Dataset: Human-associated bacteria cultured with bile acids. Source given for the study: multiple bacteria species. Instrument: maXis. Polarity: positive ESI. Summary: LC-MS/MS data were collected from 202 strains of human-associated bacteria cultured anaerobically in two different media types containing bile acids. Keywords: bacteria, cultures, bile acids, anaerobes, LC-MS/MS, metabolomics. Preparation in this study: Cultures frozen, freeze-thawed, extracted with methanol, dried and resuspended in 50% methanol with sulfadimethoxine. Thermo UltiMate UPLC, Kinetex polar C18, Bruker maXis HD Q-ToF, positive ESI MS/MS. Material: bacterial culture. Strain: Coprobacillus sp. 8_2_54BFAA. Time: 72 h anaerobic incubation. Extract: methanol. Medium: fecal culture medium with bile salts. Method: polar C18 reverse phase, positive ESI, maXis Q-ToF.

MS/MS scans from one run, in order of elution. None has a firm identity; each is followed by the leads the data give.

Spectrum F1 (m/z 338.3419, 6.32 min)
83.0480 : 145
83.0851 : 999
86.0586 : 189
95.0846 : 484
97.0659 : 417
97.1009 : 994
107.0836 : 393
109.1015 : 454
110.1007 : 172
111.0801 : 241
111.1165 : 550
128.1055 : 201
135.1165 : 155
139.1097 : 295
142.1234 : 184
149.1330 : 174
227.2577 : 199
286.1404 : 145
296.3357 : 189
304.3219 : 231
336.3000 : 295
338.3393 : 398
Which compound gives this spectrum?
Composition C22H44NO+; not identified further.

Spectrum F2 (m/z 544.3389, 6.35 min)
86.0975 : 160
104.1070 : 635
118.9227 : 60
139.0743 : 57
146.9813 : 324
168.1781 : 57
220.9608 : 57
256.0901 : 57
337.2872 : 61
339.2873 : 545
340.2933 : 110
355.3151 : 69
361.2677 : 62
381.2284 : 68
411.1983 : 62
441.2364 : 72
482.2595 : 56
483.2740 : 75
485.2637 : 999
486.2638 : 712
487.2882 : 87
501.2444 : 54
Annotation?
Losses from the precursor: C3H9N to 485.2637. Fragments: 485.2637 C23H43NaO7P+, 339.2873 C19H40NaO3+, 146.9813 C2H5NaO4P+, 104.1070 C5H14NO+. Tentatively the lipid LPC 18:1 (C26H52NO7P, [M+Na]+).

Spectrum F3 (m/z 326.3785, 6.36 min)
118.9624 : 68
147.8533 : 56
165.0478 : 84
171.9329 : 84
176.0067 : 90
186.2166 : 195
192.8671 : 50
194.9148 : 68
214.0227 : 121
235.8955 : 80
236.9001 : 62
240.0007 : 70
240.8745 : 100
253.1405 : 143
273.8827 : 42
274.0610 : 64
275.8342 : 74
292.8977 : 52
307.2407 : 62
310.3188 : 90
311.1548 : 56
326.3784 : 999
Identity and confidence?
Composition C22H48N+; not identified further. A better scan would help confirm this.

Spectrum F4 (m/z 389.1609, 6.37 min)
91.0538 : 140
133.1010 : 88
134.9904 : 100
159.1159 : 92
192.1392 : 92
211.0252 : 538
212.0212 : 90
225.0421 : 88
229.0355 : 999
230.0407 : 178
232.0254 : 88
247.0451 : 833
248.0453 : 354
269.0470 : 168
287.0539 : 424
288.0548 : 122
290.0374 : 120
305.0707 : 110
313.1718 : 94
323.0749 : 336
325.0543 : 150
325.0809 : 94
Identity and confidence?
By mass alone: 133.1010 C10H13+, 91.0538 C7H7+. No formula scored well. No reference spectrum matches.

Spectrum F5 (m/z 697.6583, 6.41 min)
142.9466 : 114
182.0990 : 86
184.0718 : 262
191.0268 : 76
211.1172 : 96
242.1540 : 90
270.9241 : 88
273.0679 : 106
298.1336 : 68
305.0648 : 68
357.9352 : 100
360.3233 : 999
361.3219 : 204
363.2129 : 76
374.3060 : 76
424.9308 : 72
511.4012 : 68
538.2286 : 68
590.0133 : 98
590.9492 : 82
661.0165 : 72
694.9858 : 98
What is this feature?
Tentative composition C44H86N2NaO2+.

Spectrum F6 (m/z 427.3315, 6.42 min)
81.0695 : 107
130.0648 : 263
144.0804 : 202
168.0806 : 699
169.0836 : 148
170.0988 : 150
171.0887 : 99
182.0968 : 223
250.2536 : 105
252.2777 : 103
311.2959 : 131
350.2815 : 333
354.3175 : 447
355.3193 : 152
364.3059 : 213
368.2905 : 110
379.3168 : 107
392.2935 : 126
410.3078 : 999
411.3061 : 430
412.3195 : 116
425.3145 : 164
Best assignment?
Losses from the precursor: H2O + NH3 to 392.2935. Tentative composition C27H43N2O2+. A better scan would help confirm this.

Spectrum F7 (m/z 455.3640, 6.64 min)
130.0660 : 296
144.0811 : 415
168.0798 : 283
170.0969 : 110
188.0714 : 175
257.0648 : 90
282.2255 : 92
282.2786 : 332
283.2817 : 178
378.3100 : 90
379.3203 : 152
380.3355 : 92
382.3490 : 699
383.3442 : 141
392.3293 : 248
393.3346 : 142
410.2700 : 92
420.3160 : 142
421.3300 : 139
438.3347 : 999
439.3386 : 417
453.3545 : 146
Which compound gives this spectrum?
Tentative composition C29H47N2O2+. A better scan would help confirm this.

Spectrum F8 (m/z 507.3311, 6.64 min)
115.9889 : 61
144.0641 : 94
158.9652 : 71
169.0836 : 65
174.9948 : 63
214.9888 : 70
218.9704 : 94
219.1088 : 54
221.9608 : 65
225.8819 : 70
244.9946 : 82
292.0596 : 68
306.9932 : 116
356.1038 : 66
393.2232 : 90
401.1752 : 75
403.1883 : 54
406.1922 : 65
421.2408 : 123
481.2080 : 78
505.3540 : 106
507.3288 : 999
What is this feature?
Tentative composition C29H47O7+. A better scan would help confirm this.

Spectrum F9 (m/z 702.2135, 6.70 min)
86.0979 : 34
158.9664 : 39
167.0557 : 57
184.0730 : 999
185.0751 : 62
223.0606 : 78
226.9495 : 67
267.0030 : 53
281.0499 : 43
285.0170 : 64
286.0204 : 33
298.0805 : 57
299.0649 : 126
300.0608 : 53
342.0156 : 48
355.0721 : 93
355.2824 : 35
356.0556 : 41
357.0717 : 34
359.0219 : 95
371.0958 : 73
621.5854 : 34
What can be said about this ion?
Likely siloxane background ion. A better scan would help confirm this.

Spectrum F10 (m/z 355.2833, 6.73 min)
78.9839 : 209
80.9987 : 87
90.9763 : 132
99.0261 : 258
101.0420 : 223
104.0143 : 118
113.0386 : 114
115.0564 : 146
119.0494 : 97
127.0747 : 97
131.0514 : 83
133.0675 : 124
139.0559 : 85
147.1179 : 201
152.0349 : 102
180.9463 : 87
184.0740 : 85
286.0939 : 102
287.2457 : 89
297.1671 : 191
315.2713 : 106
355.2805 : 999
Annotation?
By mass alone: 113.0386 C9H5+. No formula scored well. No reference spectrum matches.

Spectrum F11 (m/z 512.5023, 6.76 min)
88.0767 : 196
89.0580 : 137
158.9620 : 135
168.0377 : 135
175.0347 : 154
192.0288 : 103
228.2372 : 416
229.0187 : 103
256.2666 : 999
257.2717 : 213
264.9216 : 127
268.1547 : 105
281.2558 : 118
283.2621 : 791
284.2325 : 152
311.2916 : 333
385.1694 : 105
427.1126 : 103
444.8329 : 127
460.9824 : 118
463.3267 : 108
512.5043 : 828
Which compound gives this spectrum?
Tentative composition C32H66NO3+. Some main peaks are unassigned, so the spectrum may be mixed.

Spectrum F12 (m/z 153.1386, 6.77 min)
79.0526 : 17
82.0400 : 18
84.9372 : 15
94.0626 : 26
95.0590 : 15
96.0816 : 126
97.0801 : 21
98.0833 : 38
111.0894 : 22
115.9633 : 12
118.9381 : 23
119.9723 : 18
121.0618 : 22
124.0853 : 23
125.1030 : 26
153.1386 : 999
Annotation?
Composition C9H17N2+; not identified further.

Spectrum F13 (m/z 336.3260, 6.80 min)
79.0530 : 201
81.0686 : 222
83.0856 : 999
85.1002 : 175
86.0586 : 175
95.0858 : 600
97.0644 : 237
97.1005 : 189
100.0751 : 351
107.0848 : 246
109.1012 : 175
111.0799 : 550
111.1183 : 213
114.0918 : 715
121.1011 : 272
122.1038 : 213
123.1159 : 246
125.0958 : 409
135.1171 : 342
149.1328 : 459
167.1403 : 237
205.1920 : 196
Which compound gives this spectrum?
Fragment formulas: 114.0918 C6H12NO+, 111.0799 C7H11O+, 95.0858 C7H11+, 83.0856 C6H11+. Ion C22H42NO+, likely [M+H]+ of C22H41NO; structure open.

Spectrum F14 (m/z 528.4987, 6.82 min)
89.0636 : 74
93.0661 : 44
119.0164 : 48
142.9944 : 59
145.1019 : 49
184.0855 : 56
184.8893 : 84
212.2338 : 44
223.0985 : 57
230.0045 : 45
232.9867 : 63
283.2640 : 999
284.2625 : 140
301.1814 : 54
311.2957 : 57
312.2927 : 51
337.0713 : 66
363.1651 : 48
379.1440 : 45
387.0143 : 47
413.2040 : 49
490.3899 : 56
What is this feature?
Tentative composition C32H66NO4+. Class: Fatty Acyls.
Candidates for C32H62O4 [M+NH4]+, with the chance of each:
- ethyl 12-dodecanoyloxyoctadecanoate, CCCCCCCCCCCC(=O)OC(CCCCCC)CCCCCCCCCCC(=O)OCC (0.08)
- 4-tetradecanoyloxybutyl tetradecanoate, CCCCCCCCCCCCCC(=O)OCCCCOC(=O)CCCCCCCCCCCCC (0.06)
- 1-undecanoyloxydecyl undecanoate, CCCCCCCCCCC(=O)OC(CCCCCCCCC)OC(=O)CCCCCCCCCC (0.04)
- diundecan-6-yl decanedioate, CCCCCC(CCCCC)OC(=O)CCCCCCCCC(=O)OC(CCCCC)CCCCC (0.04)
- 1-dodecanoyloxyoctyl dodecanoate, CCCCCCCCCCCC(=O)OC(CCCCCCC)OC(=O)CCCCCCCCCCC (0.03)
- something else (0.75)

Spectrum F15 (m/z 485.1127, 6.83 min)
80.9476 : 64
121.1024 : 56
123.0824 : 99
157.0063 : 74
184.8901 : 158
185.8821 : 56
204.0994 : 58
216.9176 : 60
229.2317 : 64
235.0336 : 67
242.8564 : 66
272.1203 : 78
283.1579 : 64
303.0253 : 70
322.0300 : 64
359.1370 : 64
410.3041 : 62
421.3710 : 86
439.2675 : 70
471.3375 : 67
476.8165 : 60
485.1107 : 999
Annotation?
Composition C23H21F3N2NaO3S+; not identified further. Another ion of the same compound would help confirm this.

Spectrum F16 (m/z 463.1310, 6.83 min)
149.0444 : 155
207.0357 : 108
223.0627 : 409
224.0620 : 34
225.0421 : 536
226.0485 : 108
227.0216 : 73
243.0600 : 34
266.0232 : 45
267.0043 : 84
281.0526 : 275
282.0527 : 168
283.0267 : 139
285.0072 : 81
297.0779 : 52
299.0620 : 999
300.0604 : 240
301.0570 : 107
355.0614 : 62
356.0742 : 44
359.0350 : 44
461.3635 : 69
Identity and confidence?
No formula scored well. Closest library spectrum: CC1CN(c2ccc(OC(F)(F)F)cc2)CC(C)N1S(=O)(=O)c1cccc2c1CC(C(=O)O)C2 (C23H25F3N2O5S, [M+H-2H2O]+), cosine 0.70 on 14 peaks; too weak to name it.

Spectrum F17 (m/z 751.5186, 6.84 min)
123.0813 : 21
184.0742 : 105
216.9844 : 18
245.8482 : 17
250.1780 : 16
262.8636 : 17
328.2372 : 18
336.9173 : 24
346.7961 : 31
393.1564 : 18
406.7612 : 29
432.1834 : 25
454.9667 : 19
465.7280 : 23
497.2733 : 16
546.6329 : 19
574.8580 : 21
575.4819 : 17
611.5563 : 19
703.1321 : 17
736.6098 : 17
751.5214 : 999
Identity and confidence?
Tentative composition C38H76N2O10P+. A better scan would help confirm this.

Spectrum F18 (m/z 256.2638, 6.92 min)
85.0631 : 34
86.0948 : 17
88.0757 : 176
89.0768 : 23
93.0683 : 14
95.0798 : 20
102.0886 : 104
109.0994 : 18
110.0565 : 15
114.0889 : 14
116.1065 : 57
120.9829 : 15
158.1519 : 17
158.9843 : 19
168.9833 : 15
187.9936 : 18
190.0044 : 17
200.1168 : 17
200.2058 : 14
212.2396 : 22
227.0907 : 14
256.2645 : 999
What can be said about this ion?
Peaks explained: 116.1065 C6H14NO+, 88.0757 C4H10NO+. Composition C16H34NO+; not identified further.

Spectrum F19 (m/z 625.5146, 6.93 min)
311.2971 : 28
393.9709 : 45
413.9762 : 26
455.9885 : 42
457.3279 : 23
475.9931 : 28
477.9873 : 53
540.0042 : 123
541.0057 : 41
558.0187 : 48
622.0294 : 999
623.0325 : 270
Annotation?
Tentative composition C36H69N2O6+. Another ion of the same compound would help confirm this. Some main peaks are unassigned, so the spectrum may be mixed.

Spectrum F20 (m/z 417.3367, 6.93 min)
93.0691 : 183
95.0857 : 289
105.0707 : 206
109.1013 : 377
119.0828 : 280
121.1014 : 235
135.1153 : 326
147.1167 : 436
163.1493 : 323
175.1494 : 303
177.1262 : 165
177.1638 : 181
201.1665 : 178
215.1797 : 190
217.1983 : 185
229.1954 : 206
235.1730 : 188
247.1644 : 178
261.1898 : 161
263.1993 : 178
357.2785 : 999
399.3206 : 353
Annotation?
Fragments: 357.2785 C24H37O2+, 147.1167 C11H15+, 121.1014 C9H13+, 109.1013 C8H13+, 105.0707 C8H9+, 95.0857 C7H11+. Composition C27H45O3+; not identified further.

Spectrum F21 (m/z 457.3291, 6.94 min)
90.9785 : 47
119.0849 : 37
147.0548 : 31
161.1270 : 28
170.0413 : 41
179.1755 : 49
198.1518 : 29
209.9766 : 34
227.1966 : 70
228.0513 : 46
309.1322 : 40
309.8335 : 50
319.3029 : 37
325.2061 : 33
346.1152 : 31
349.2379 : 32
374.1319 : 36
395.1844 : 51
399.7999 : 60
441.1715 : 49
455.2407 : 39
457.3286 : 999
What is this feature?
Composition C27H46NaO4+; not identified further. Another ion of the same compound would help confirm this.

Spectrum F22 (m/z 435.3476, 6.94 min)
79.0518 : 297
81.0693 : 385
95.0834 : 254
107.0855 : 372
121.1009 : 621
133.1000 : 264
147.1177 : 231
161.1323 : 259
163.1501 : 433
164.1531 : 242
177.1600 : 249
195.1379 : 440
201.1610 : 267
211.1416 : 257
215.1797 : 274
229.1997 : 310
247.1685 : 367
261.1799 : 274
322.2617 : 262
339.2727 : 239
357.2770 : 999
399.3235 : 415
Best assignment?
Composition C27H47O4+; not identified further.
